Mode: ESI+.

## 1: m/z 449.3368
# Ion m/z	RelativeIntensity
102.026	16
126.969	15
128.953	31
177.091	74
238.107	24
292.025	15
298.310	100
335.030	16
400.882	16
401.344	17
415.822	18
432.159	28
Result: Ion formula probably C26H45N2O4+. RT 13.5 min.
Structure candidates for C26H41NO4 [M+NH4]+, most likely first: 0.29 Malyngamide H, C=C(CCNC(=O)CCC=CCC(CCCCCCC)OC)C12OC1CC=C(C)C2=O; 0.71 other
Annotated peaks: 177.091: C11H13O2+; 238.107: C12H16NO4+; 298.310: C19H40NO+ loss of C7H5NO3

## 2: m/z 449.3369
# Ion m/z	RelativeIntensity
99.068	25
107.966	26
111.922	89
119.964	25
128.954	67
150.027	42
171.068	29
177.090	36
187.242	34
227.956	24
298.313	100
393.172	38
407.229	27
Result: Ion formula probably C26H45N2O4+. This scan alone may not settle the call. RT 13.8 min.

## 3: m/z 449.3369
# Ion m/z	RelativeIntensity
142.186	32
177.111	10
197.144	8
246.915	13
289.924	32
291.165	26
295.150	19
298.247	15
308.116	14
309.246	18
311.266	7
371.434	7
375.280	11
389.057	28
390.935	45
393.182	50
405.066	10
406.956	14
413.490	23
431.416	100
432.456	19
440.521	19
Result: Ion formula probably C26H45N2O4+. This scan alone may not settle the call. Some main peaks are unassigned, so the spectrum may be mixed. RT 13.8 min.

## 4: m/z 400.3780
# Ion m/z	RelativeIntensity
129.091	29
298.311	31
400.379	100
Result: Ion formula probably C24H50NO3+. RT 13.8 min.
Annotated peaks: 129.091: C7H13O2+; 298.311: C19H40NO+ loss of C5H10O2; 400.379: C24H50NO3+ precursor

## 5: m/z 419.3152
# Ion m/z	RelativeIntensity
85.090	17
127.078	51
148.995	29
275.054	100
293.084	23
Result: Ion formula probably C26H43O4+. This scan alone may not settle the call. Some main peaks are unassigned, so the spectrum may be mixed. RT 13.8 min.

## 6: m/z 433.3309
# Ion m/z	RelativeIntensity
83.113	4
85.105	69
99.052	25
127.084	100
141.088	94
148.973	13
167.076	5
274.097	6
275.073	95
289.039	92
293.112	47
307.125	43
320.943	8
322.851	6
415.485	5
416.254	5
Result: Ion formula probably C27H45O4+. This scan alone may not settle the call. Some main peaks are unassigned, so the spectrum may be mixed. RT 14.0 min.

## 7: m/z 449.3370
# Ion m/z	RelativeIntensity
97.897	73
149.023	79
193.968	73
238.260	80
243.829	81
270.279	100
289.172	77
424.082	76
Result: Ion formula probably C26H45N2O4+. This scan alone may not settle the call. RT 14.0 min.

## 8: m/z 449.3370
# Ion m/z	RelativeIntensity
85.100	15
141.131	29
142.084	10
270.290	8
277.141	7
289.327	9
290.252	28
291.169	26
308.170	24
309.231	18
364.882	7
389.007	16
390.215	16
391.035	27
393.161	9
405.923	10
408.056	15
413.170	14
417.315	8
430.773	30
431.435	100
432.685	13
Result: Ion formula probably C26H45N2O4+. This scan alone may not settle the call. Some main peaks are unassigned, so the spectrum may be mixed. RT 14.0 min.

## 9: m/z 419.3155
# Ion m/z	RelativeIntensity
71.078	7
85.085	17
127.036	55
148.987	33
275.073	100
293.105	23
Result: Ion formula probably C26H43O4+. This scan alone may not settle the call. Some main peaks are unassigned, so the spectrum may be mixed. RT 14.0 min.

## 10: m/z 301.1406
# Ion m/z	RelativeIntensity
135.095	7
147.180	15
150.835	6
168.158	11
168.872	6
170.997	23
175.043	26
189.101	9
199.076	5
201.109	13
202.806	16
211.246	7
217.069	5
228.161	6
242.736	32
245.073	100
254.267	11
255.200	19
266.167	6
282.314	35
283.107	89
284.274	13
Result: Ion formula probably C16H22NaO4+. RT 14.1 min.

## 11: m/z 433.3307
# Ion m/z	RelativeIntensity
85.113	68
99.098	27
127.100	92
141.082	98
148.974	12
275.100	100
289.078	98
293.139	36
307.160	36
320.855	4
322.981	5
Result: Ion formula probably C27H45O4+. This scan alone may not settle the call. Some main peaks are unassigned, so the spectrum may be mixed. RT 14.1 min.

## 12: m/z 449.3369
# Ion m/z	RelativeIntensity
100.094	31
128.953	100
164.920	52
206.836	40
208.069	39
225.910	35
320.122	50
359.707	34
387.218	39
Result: Ion formula probably C26H45N2O4+. This scan alone may not settle the call. RT 14.1 min.

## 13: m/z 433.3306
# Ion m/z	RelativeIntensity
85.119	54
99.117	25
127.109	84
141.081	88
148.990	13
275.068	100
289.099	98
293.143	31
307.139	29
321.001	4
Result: Ion formula probably C27H45O4+. This scan alone may not settle the call. Some main peaks are unassigned, so the spectrum may be mixed. RT 14.3 min.

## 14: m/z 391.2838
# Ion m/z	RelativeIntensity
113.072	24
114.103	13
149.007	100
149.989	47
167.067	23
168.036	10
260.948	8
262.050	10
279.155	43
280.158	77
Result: Ion formula probably C24H39O4+. Some main peaks are unassigned, so the spectrum may be mixed. RT 14.3 min.

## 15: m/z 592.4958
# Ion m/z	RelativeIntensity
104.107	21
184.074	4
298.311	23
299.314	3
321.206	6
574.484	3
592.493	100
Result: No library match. Candidate ion formulas, none certain: C33H70NO5S+ 0.18. Fragments with one fitting formula: 104.107 C5H14NO+. RT 14.4 min.

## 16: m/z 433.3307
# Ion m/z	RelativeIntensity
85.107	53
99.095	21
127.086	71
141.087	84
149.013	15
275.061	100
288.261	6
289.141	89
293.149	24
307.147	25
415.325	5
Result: Ion formula probably C27H45O4+. This scan alone may not settle the call. Some main peaks are unassigned, so the spectrum may be mixed. RT 14.4 min.

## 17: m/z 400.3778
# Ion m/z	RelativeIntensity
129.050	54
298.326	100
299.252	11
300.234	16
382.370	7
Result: Ion formula probably C24H50NO3+. RT 14.5 min.

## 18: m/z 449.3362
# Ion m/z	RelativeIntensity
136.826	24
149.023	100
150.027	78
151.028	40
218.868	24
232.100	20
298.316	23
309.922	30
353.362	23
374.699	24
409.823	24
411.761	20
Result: Ion formula probably C26H45N2O4+. This scan alone may not settle the call. RT 14.5 min.

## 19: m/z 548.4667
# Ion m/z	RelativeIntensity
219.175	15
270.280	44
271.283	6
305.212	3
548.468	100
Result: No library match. Candidate ion formulas, none certain: C34H62NO4+ 0.89. If C34H62NO4+: peaks explained: 305.212 C19H29O3+, 270.280 C17H36NO+, 219.175 C15H23O+. RT 14.6 min.

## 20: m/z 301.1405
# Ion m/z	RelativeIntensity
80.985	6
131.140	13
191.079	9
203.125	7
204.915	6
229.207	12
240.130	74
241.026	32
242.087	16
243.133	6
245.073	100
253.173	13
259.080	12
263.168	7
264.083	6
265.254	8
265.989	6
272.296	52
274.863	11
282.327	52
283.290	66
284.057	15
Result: Ion formula probably C16H22NaO4+. This scan alone may not settle the call. RT 14.7 min.

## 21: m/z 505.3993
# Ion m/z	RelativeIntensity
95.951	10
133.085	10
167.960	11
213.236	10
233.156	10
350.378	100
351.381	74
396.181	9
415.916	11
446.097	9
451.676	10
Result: Ion formula probably C30H53N2O4+. This scan alone may not settle the call. RT 14.7 min.
Structure candidates for C30H52N2O4 [M+H]+, most likely first: 0.10 N-epsilon-Lithocholyllysine, CC(CCC(=O)NCCCCC(N)C(=O)O)C1CCC2C3CCC4CC(O)CCC4(C)C3CCC12C; 0.90 other
Annotated peaks: 350.378: C24H48N+ loss of C6H5NO4

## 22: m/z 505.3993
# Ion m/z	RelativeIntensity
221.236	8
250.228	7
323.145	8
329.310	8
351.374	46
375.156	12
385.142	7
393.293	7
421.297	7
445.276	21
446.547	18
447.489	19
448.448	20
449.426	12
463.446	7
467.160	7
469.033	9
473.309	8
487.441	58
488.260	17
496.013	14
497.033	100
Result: Ion formula probably C30H53N2O4+. This scan alone may not settle the call. Some main peaks are unassigned, so the spectrum may be mixed. RT 14.7 min.

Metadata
Organism: Homo sapiens
Preparation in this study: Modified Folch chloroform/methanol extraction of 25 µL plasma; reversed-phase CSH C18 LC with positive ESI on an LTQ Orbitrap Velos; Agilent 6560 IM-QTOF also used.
Extract: modified Folch chloroform/methanol
Material: plasma
Method: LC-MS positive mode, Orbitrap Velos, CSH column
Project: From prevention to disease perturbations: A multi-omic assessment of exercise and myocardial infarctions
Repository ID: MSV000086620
